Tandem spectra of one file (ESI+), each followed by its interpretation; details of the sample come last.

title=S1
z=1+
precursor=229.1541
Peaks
(58.0652, 1.4) "C3H8N+"
(60.0809, 2.8) "C3H10N+"
(70.0650, 7.0) "C4H8N+"
(71.0489, 0.8) "C4H7O+"
(72.0806, 2.1) "C4H10N+"
(74.0599, 0.7) "C3H8NO+"
(84.0442, 1.7) "C4H6NO+"
(84.0805, 0.9) "C5H10N+"
(86.0961, 1.4) "C5H12N+"
(100.0754, 1.8) "C5H10NO+"
(114.0546, 1.6) "C5H8NO2+"
(114.0659, 4.8)
(116.0702, 1.2)
(118.0860, 1.3) "C5H12NO2+"
(124.0754, 1.4) "C7H10NO+"
(138.1019, 1.0)
(142.0859, 11.1) "C7H12NO2+ loss of C4H9NO"
(144.0764, 1.2)
(166.0970, 2.8)
(167.1008, 2.1)
(170.0805, 1.2) "C8H12NO3+ loss of C3H9N"
(180.0767, 0.7)
(183.1122, 2.2) "C9H15N2O2+ loss of C2H6O"
(184.1074, 2.0)
(198.0867, 1.1)
(212.1036, 0.8)
(229.1540, 100.0) "precursor"
ID: Likely formula C11H20N2O3 ([M+H]+, ion C11H21N2O3+). Elutes at 24 s.

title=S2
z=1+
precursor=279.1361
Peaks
(56.0496, 12.2) "C3H6N+"
(58.0653, 9.4) "C3H8N+"
(59.0731, 3.8)
(60.0809, 3.3)
(67.0542, 5.7) "C5H7+"
(70.0650, 4.1) "C4H8N+"
(74.0235, 14.5) "C2H4NO2+"
(75.0261, 9.7) "C3H7S+"
(81.0697, 8.9) "C6H9+"
(84.0442, 4.9) "C4H6NO+"
(84.0806, 3.6)
(86.0962, 48.9) "C5H12N+"
(95.0853, 7.1) "C7H11+"
(102.0548, 3.3)
(104.0526, 24.1) "C4H10NS+"
(109.1009, 4.0) "C8H13+"
(116.0703, 4.2) "C5H10NO2+"
(117.0543, 9.0) "C5H9O3+"
(120.0804, 23.4) "C8H10N+"
(130.0495, 13.9) "C5H8NO3+"
(133.0604, 6.6) "C4H9N2O3+"
(136.0754, 3.1)
(144.1015, 13.2) "C7H14NO2+"
(148.0601, 7.2) "C5H10NO4+"
(149.0260, 6.3) "C5H9O3S+"
(150.0576, 3.2)
(166.0528, 100.0) "C5H12NO3S+"
(180.1013, 6.2) "C10H14NO2+ loss of CH9NO2S"
(215.1384, 21.9) "C10H19N2O3+ loss of CH4OS"
(236.1485, 32.2)
(237.1517, 5.1)
(260.1484, 38.8)
(261.1516, 8.7)
(279.1358, 32.2) "precursor"
ID: Likely formula C11H22N2O4S ([M+H]+, ion C11H23N2O4S+). Elutes at 24 s.

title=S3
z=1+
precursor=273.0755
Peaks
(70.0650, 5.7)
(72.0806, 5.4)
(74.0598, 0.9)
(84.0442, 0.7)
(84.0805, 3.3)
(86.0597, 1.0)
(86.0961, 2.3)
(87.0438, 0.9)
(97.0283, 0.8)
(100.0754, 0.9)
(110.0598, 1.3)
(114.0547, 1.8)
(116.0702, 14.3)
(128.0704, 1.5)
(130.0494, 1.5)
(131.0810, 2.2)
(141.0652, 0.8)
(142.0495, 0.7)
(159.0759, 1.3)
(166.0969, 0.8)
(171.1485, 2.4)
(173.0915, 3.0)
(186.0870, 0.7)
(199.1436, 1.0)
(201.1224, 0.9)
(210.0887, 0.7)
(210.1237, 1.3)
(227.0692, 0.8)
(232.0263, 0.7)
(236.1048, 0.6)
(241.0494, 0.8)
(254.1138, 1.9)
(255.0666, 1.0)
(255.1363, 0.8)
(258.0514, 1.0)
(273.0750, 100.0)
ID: Small ions: 166.0969 C8H12N3O+, 159.0759 C6H11N2O3+, 142.0495 C6H8NO3+, 141.0652 C6H9N2O2+, 131.0810 C5H11N2O2+, 130.0494 C5H8NO3+, 128.0704 C6H10NO2+, 116.0702 C5H10NO2+, 114.0547 C5H8NO2+, 110.0598 C6H8NO+, 100.0754 C5H10NO+, 97.0283 C5H5O2+, 87.0438 C4H7O2+, 86.0961 C5H12N+, 86.0597 C4H8NO+, 84.0805 C5H10N+, 74.0598 C3H8NO+, 72.0806 C4H10N+, 70.0650 C4H8N+. Possible markers: 86.0961 (leucine or isoleucine immonium), 84.0805 (lysine or pipecolate immonium), 70.0650 (proline immonium). Tentative formulas, best first: C8H13N6O3S+ (score 0.23, explains 80%). Elutes at 25 s.

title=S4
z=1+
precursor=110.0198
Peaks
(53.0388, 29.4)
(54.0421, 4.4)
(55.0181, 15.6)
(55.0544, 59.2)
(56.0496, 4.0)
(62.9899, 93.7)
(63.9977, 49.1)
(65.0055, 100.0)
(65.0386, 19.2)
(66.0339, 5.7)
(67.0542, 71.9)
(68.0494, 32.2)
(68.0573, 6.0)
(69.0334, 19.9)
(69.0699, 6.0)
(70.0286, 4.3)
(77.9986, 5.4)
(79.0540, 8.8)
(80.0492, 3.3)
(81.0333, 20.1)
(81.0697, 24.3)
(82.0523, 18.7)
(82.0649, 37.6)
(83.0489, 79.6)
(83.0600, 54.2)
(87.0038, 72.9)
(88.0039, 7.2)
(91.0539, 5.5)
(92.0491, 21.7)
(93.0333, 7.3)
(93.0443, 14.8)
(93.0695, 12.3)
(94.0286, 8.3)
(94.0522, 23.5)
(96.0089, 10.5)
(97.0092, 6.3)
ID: Small ions: 65.0386 C5H5+, 55.0181 C3H3O+. Elutes at 28 s.

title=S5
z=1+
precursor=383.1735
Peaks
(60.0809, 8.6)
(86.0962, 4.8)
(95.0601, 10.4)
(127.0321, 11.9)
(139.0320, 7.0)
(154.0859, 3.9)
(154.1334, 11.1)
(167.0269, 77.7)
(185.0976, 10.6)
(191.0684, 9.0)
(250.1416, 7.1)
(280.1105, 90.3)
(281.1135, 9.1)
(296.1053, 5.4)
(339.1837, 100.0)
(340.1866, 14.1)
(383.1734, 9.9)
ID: Precursor loses CO2 to 339.1837. Small ions: 154.1334 C8H16N3+, 95.0601 C5H7N2+, 60.0809 C3H10N+. Tentative formulas, best first: C17H27N4O4S+ (score 0.21, explains 88%). Elutes at 34 s.

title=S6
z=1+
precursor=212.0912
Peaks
(57.0700, 100.0) "C4H9+"
(69.0698, 22.6) "C5H9+"
(70.0650, 26.4) "C4H8N+"
(72.0806, 11.0) "C4H10N+"
(74.0598, 7.4) "C3H8NO+"
(85.0646, 14.8) "C5H9O+"
(86.0598, 8.6) "C4H8NO+"
(86.0962, 26.0)
(98.0235, 9.7) "C4H4NO2+"
(110.0234, 26.5) "C5H4NO2+"
(111.0550, 32.7)
(119.0726, 6.5)
(124.0390, 7.1) "C6H6NO2+ loss of C4H8O2"
(127.0319, 6.1)
(128.0338, 13.7) "C5H6NO3+ loss of C5H8O"
(132.0566, 11.3) "C9H8O+•"
(135.0912, 8.9)
(140.0339, 8.0) "C6H6NO3+ loss of C4H8O"
(151.0724, 31.4)
(152.0701, 13.2) "C8H10NO2+ loss of C2H4O2"
(154.0857, 9.0) "C8H12NO2+ loss of C2H2O2"
(156.0651, 7.1) "C7H10NO3+ loss of C3H4O"
(165.0654, 48.2)
(165.0867, 5.5)
(165.1003, 8.0)
(166.0856, 23.6) "C9H12NO2+ loss of CH2O2"
(170.0807, 32.2) "C8H12NO3+ loss of C2H2O"
(177.1017, 16.4)
(180.0762, 10.0)
(184.1077, 26.9)
(186.1054, 6.7)
(192.0905, 12.5)
(193.0773, 7.7)
(194.0793, 14.6)
(195.0768, 20.4)
(195.1122, 14.5)
ID: Ion formula probably C10H14NO4+. Elutes at 36 s.

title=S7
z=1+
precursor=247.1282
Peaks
(56.0496, 17.3) "C3H6N+"
(61.0107, 4.6)
(69.0698, 14.4) "C5H9+"
(70.0286, 4.9) "C3H4NO+"
(70.0650, 8.8) "C4H8N+"
(85.0394, 4.2) "C3H5N2O+"
(86.0962, 100.0) "C5H12N+"
(87.0550, 23.8) "C3H7N2O+"
(87.0994, 3.4)
(88.0390, 55.7) "C3H6NO2+"
(98.0233, 5.7) "C4H4NO2+"
(104.0526, 54.2)
(110.0233, 13.4) "C5H4NO2+"
(113.1070, 5.0) "C6H13N2+"
(116.0703, 70.3) "C5H10NO2+"
(124.0389, 3.9)
(132.1015, 87.5) "C6H14NO2+"
(141.1018, 52.7) "C7H13N2O+"
(143.1175, 3.8)
(155.1174, 6.3) "C8H15N2O+ loss of C2H4O4"
(156.1014, 8.9) "C8H14NO2+ loss of C2H5NO3"
(166.0857, 64.6) "C9H12NO2+ loss of CH7NO3"
(167.0892, 6.0)
(169.0966, 5.4) "C8H13N2O2+ loss of C2H6O3"
(183.1123, 16.4) "C9H15N2O2+ loss of CH2O2 + H2O"
(184.0963, 5.5) "C9H14NO3+ loss of CH5NO2"
(187.1072, 47.0) "C8H15N2O3+ loss of C2H4O2"
(188.1105, 3.7)
(199.1071, 5.8) "C9H15N2O3+ loss of CH4O2"
(200.1388, 9.3)
(201.1228, 72.2) "C9H17N2O3+ loss of CH2O2"
(211.1071, 4.5) "C10H15N2O3+ loss of 2 H2O"
(212.0911, 60.8) "C10H14NO4+ loss of H2O + NH3"
(213.0945, 7.8)
(229.1175, 24.0) "C10H17N2O4+ loss of H2O"
(247.1289, 13.7) "precursor"
ID: [M+H]+ of C10H18N2O5; a weak lead is Asp-Ile, CCC(C)C(NC(=O)C(N)CC(=O)O)C(=O)O or something close to it. Elutes at 37 s.
Ranked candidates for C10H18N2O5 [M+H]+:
  Asp-Ile, CCC(C)C(NC(=O)C(N)CC(=O)O)C(=O)O 0.63
  aspartylleucine, CC(C)CC(NC(=O)C(N)CC(=O)O)C(=O)O 0.11
  not listed 0.26

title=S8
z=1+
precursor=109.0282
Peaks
(53.0388, 21.0) "C4H5+ loss of C2O2"
(67.0542, 8.1)
(79.0541, 2.1)
(81.0333, 45.2) "C5H5O+ loss of CO"
(81.0697, 5.6)
(82.0366, 2.1)
(82.0649, 1.7)
(87.0038, 9.5)
(96.0090, 1.4)
(109.0282, 100.0) "precursor"
ID: [M+H-H2O]+ of C6H6O3; a weak lead is 5-Hydroxymethyl-2-furancarboxaldehyde, O=Cc1ccc(CO)o1 or something close to it. Elutes at 41 s.
Ranked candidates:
  5-Hydroxymethyl-2-furancarboxaldehyde, O=Cc1ccc(CO)o1 as [M+H-H2O]+ 0.27
  1,4-benzoquinone, O=C1C=CC(=O)C=C1 as [M+H]+ 0.04
  not listed 0.69

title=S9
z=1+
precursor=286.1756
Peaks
(70.0650, 18.0) "C4H8N+"
(72.0807, 20.1) "C4H10N+"
(86.0962, 15.6) "C5H12N+"
(97.0282, 5.7) "C5H5O2+"
(113.0343, 8.9) "C4H5N2O2+"
(113.0594, 13.9) "C6H9O2+"
(115.0387, 6.4) "C5H7O3+"
(116.0703, 100.0) "C5H10NO2+"
(143.1176, 30.3) "C7H15N2O+"
(171.1124, 9.8) "C8H15N2O2+"
(173.0917, 28.0) "C7H13N2O3+"
(183.1125, 3.4)
(192.1129, 4.7) "C10H14N3O+ loss of C3H10O3"
(263.0614, 4.0)
(286.1761, 4.6) "precursor"
ID: [M+H]+ of C13H23N3O4; a weak lead is Ala-Val-Pro, CC(N)C(=O)NC(C(=O)N1CCCC1C(=O)O)C(C)C or something close to it. Elutes at 44 s.
Ranked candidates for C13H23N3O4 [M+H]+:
  Ala-Val-Pro, CC(N)C(=O)NC(C(=O)N1CCCC1C(=O)O)C(C)C 0.31
  Val-Ala-Pro, CC(NC(=O)C(N)C(C)C)C(=O)N1CCCC1C(=O)O 0.04
  CC(C)CC(N)C(=O)NCC(=O)N1CCCC1C(=O)O 0.04
  not listed 0.61

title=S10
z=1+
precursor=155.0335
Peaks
(53.0388, 8.2) "C4H5+"
(67.0542, 4.3) "C5H7+ loss of C2O4"
(71.0126, 5.5) "C3H3O2+ loss of C4H4O2"
(72.9369, 12.4)
(81.0333, 50.0) "C5H5O+ loss of C2H2O3"
(90.9474, 5.1)
(109.0281, 100.0) "C6H5O2+ loss of CH2O2"
(110.0313, 4.5)
(113.9633, 29.4)
(127.0386, 20.9) "C6H7O3+ loss of CO"
(127.0861, 6.6)
(128.1065, 4.9)
(131.9738, 17.7)
(136.0389, 4.0)
(137.0230, 24.4) "C7H5O3+ loss of H2O"
(155.0334, 11.5) "precursor"
ID: Likely formula C7H6O4 ([M+H]+, ion C7H7O4+). Elutes at 44 s.

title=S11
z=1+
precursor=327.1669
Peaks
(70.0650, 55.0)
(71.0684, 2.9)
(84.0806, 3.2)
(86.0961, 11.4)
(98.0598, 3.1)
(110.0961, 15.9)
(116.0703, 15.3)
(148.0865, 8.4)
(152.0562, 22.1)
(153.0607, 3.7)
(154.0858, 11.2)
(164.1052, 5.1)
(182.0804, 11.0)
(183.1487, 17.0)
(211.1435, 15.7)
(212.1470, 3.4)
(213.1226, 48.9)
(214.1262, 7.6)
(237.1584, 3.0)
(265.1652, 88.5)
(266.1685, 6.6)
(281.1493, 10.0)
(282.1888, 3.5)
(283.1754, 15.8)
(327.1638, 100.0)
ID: Small ions: 154.0858 C8H12NO2+, 148.0865 C8H10N3+, 116.0703 C5H10NO2+, 110.0961 C7H12N+, 86.0961 C5H12N+, 70.0650 C4H8N+. Possible markers: 70.0650 (proline immonium). Elutes at 44 s.

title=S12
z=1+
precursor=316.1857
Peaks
(70.0650, 17.3) "C4H8N+"
(72.0806, 5.9) "C4H10N+"
(86.0961, 26.8) "C5H12N+"
(101.0706, 4.1) "C4H9N2O+"
(102.0911, 3.3)
(116.0703, 100.0) "C5H10NO2+"
(117.0738, 3.2)
(159.0647, 5.1) "C7H11O4+"
(173.1279, 41.3) "C8H17N2O2+"
(176.0912, 6.7) "C7H14NO4+"
(201.1228, 17.0) "C9H17N2O3+"
(203.1020, 16.6) "C8H15N2O4+"
(216.1224, 26.5) "C10H18NO4+"
ID: Likely formula C14H25N3O5 ([M+H]+, ion C14H26N3O5+). Class: Carboxylic acids and derivatives. Elutes at 44 s.
Ranked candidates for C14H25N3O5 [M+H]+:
  Ser-Ile-Pro, CCC(C)C(NC(=O)C(N)CO)C(=O)N1CCCC1C(=O)O 0.22
  Ser-Leu-Pro, CC(C)CC(NC(=O)C(N)CO)C(=O)N1CCCC1C(=O)O 0.17
  not listed 0.61

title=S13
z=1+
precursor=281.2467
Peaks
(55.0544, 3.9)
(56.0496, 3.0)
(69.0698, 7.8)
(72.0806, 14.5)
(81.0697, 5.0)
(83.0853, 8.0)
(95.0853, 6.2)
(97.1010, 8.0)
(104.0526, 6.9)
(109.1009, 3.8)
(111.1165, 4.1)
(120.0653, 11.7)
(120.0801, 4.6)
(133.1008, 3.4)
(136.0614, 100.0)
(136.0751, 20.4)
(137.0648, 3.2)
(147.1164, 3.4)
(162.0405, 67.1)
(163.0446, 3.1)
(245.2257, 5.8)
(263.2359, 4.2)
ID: The ion is C18H33O2+. This scan alone may not settle the call. Much of the strong signal is not assigned to this ion. Elutes at 46 s.

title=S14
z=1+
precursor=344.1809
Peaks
(70.0650, 21.0) "C4H8N+"
(72.0807, 9.1) "C4H10N+"
(86.0962, 41.8) "C5H12N+"
(116.0703, 100.0) "C5H10NO2+"
(117.0738, 3.3)
(118.0860, 4.3) "C5H12NO2+"
(136.0755, 26.3) "C8H10NO+"
(155.0811, 3.3)
(182.1284, 5.7) "C9H16N3O+"
(183.1124, 17.3) "C9H15N2O2+"
(196.0599, 7.6) "C9H10NO4+"
(200.1387, 5.0) "C9H18N3O2+"
(201.1227, 14.4) "C9H17N2O3+"
(211.1070, 5.1) "C10H15N2O3+"
(213.0869, 3.6)
(213.1226, 4.4) "C10H17N2O3+"
(228.1336, 10.1) "C10H18N3O3+"
(229.1180, 9.1) "C10H17N2O4+"
(231.0970, 11.2) "C9H15N2O5+"
ID: [M+H]+ of C15H25N3O6; a weak lead is Leu-Asp-Pro, CC(C)CC(N)C(=O)NC(CC(=O)O)C(=O)N1CCCC1C(=O)O or something close to it. Elutes at 48 s.
Ranked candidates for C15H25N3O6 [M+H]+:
  Ile-Asp-Pro, CCC(C)C(N)C(=O)NC(CC(=O)O)C(=O)N1CCCC1C(=O)O 0.18
  Leu-Asp-Pro, CC(C)CC(N)C(=O)NC(CC(=O)O)C(=O)N1CCCC1C(=O)O 0.17
  not listed 0.65

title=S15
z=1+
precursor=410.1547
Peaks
(70.0287, 7.8) "C3H4NO+"
(70.0650, 15.4) "C4H8N+"
(72.0807, 5.5) "C4H10N+"
(84.0443, 5.8) "C4H6NO+"
(86.0962, 17.0) "C5H12N+"
(88.0391, 3.9)
(102.0547, 8.5) "C4H8NO2+"
(114.0546, 4.6) "C5H8NO2+"
(116.0703, 6.0) "C5H10NO2+"
(120.0805, 100.0) "C8H10N+"
(121.0840, 4.9)
(130.0496, 14.8) "C5H8NO3+"
(136.0754, 27.8) "C8H10NO+"
(148.0600, 19.9) "C5H10NO4+"
(166.0719, 23.5)
(169.0488, 4.2) "C8H9O4+"
(169.1332, 4.1) "C9H17N2O+"
(182.0806, 4.5) "C9H12NO3+"
(188.0702, 8.1) "C11H10NO2+"
(197.1279, 3.6)
(213.1229, 10.1) "C10H17N2O3+"
(217.0803, 12.3)
(235.1069, 4.3) "C12H15N2O3+"
(245.0741, 4.8)
(249.1591, 9.3) "C14H21N2O2+"
(263.0843, 37.2)
(310.1752, 3.9)
(410.1488, 7.4)
ID: [M+H]+ of C18H23N3O8; a weak lead is Phe-Asp-Glu, NC(Cc1ccccc1)C(=O)NC(CC(=O)O)C(=O)NC(CCC(=O)O)C(=O)O or something close to it. Elutes at 49 s.
Ranked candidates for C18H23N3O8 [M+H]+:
  Phe-Asp-Glu, NC(Cc1ccccc1)C(=O)NC(CC(=O)O)C(=O)NC(CCC(=O)O)C(=O)O 0.61
  Asp-Phe-Glu, NC(CC(=O)O)C(=O)NC(Cc1ccccc1)C(=O)NC(CCC(=O)O)C(=O)O 0.03
  not listed 0.36

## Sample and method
Organism: Alternaria
Acquired on: Q Exactive
Time: 3 weeks
Method: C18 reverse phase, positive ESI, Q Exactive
Extract: ethyl acetate
Material: fungal culture extract
Dataset: Chemical and Genetic Fungal Diversity
Accession: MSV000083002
